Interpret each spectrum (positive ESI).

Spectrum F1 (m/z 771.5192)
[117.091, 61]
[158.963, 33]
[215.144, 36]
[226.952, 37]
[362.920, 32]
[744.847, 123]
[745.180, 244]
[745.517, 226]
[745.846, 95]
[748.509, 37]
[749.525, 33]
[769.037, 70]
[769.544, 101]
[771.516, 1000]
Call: Small ions: 117.091 C6H13O2+. No confident formula. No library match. Observed at 519 s.

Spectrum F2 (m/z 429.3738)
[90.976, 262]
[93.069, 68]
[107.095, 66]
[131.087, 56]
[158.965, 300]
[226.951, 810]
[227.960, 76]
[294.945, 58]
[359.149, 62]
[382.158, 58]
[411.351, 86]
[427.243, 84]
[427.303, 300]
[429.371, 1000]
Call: Composition C29H49O2+; not identified further. A better scan would help confirm this. Some main peaks are unassigned, so the spectrum may be mixed. Observed at 512 s.

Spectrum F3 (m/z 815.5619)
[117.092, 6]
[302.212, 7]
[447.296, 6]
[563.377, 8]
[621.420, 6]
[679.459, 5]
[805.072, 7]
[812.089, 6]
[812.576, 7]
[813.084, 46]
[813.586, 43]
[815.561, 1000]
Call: Tentative composition C42H82NNaO10P+. The selected precursor is its M+1 isotope peak. Observed at 525 s.

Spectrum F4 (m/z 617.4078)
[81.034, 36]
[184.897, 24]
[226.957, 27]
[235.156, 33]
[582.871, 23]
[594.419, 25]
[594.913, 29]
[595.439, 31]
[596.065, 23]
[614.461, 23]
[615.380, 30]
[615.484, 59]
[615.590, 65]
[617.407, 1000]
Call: Tentative composition C36H57O8+. A better scan would help confirm this. Observed at 508 s.

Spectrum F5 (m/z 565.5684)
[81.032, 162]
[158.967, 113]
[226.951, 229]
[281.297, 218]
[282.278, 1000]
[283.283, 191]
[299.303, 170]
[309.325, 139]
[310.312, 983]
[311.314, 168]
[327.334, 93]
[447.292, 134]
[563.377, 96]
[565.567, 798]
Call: Tentative composition C36H73N2O2+. A better scan would help confirm this. Observed at 539 s.

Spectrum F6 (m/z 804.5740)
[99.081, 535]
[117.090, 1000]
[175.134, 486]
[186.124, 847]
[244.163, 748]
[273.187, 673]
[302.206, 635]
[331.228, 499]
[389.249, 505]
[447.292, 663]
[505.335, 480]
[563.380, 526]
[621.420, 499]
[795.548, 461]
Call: Small ions: 99.081 C6H11O+. No confident formula. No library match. Observed at 525 s.

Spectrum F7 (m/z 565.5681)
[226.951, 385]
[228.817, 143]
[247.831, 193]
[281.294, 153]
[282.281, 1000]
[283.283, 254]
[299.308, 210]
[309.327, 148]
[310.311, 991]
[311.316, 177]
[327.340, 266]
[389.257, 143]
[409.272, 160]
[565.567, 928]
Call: Tentative composition C36H73N2O2+. Observed at 538 s.

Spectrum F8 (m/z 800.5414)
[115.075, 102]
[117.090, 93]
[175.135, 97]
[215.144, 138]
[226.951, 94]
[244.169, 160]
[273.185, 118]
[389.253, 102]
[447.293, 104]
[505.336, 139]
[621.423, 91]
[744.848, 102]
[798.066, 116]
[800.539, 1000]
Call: Tentative composition C43H79NO10P+. A better scan would help confirm this. Observed at 528 s.

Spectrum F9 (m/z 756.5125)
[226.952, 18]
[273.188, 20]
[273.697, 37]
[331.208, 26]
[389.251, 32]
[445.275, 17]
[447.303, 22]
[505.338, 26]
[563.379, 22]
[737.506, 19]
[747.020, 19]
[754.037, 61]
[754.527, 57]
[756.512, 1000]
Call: Tentative composition C41H75NO9P+. A better scan would help confirm this. Observed at 507 s.

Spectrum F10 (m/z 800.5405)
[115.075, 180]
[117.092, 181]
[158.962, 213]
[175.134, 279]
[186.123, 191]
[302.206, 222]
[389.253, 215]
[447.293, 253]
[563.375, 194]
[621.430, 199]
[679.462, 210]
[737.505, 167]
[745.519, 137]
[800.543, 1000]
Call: Tentative composition C43H79NO10P+. A better scan would help confirm this. Observed at 527 s.

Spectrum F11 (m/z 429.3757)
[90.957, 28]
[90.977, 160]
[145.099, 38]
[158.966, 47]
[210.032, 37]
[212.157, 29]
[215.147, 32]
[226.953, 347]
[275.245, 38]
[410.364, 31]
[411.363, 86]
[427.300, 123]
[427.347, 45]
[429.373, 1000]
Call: Mass differences fit H2O to 411.363. No confident formula. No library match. Observed at 510 s.

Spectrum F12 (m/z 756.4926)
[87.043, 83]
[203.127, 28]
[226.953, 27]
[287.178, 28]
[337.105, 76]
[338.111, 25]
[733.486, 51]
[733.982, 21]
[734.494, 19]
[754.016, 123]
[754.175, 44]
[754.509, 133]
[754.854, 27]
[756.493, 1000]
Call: Tentative composition C40H70NO12+. A better scan would help confirm this. Observed at 522 s.

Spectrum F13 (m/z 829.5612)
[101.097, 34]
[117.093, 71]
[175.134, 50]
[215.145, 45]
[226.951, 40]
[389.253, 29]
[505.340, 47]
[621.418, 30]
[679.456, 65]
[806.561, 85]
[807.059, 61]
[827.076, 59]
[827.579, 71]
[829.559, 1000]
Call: Small ions: 101.097 C6H13O+. No confident formula. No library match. Observed at 540 s.

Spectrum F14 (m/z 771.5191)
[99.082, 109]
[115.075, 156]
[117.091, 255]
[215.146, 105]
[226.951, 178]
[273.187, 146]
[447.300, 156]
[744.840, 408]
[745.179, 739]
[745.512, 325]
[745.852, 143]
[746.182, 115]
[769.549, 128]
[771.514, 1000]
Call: Small ions: 117.091 C6H13O2+, 115.075 C6H11O2+. No confident formula. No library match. Observed at 517 s.

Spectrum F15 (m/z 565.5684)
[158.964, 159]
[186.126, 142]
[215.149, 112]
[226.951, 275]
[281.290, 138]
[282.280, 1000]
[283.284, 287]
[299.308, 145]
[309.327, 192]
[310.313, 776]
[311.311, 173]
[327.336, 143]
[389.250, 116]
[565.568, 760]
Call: Tentative composition C36H73N2O2+. A better scan would help confirm this. Observed at 540 s.

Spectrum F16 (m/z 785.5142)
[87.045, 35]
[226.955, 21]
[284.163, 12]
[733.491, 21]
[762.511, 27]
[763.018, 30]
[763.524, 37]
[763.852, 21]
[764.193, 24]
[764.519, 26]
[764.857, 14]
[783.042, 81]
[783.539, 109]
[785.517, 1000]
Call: Small ions: 87.045 C4H7O2+. No confident formula. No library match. Observed at 531 s.

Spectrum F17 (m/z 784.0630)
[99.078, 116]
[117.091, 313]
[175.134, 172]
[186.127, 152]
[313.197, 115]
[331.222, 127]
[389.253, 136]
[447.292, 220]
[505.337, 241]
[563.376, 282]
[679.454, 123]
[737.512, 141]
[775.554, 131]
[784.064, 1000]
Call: Small ions: 117.091 C6H13O2+. No confident formula. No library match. Observed at 513 s.

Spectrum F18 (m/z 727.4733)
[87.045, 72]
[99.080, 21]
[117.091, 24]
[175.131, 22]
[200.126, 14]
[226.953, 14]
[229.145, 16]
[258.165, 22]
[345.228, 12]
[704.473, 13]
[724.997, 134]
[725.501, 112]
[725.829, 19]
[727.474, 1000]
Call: Small ions: 117.091 C6H13O2+, 87.045 C4H7O2+. No confident formula. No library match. Observed at 515 s.

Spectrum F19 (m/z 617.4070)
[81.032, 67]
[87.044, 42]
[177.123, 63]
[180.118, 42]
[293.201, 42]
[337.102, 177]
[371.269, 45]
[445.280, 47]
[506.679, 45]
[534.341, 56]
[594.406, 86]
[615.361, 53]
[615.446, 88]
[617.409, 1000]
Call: Small ions: 87.044 C4H7O2+. No confident formula. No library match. Observed at 510 s.

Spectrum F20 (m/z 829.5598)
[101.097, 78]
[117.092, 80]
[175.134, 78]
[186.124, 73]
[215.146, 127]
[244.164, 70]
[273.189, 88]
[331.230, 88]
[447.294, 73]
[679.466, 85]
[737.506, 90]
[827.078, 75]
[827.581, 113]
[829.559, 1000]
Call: Small ions: 101.097 C6H13O+. No confident formula. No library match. Observed at 538 s.

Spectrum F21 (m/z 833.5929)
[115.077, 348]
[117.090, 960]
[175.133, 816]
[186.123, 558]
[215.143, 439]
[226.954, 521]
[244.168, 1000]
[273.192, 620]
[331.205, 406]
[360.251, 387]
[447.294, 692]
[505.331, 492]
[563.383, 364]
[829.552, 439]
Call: No confident formula. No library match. Observed at 534 s.

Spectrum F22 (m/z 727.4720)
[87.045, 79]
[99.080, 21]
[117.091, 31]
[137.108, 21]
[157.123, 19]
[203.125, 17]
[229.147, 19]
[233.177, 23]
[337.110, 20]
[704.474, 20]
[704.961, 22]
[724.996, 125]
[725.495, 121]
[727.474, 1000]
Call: Small ions: 117.091 C6H13O2+, 99.080 C6H11O+. No confident formula. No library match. Observed at 516 s.

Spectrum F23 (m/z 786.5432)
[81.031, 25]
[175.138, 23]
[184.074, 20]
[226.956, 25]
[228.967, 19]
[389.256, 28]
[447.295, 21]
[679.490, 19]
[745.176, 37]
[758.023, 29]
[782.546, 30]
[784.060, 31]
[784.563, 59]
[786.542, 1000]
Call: Tentative composition C46H77NO7P+. A better scan would help confirm this. Observed at 509 s.

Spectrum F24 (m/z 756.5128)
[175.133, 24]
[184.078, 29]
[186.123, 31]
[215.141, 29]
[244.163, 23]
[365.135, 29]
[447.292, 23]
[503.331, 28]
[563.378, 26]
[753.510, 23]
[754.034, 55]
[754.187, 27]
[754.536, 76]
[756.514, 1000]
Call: Tentative composition C41H75NO9P+. A better scan would help confirm this. Observed at 508 s.

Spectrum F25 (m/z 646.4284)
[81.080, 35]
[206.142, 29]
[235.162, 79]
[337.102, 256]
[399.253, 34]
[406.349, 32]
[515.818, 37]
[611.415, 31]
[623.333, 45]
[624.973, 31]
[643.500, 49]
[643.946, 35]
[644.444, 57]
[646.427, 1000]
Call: No confident formula. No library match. Observed at 519 s.

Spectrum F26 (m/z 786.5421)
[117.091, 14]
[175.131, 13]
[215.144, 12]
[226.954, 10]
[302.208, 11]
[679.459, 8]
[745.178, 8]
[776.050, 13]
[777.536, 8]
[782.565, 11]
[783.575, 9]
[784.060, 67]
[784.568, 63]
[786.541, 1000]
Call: Tentative composition C46H77NO7P+. A better scan would help confirm this. Observed at 511 s.

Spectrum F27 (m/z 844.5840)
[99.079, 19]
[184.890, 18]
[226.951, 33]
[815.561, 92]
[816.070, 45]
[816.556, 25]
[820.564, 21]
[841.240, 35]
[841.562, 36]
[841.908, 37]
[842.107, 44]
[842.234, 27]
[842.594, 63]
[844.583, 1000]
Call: Tentative composition C49H83NO8P+. Observed at 531 s.

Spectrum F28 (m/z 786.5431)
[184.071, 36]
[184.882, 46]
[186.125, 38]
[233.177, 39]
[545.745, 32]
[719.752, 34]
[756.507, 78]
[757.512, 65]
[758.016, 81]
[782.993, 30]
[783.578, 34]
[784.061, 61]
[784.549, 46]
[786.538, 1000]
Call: Tentative composition C46H77NO7P+. A better scan would help confirm this. Observed at 508 s.

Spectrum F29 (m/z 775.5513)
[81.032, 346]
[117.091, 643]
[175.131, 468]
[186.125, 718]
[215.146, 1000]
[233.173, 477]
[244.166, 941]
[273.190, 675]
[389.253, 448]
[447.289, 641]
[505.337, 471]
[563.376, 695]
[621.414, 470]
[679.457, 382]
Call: Small ions: 117.091 C6H13O2+. No confident formula. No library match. Observed at 515 s.

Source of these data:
Organism or sample type: Homo sapiens
Instrument: maXis
Material: feces
Study: Danone fermentation study
Accession: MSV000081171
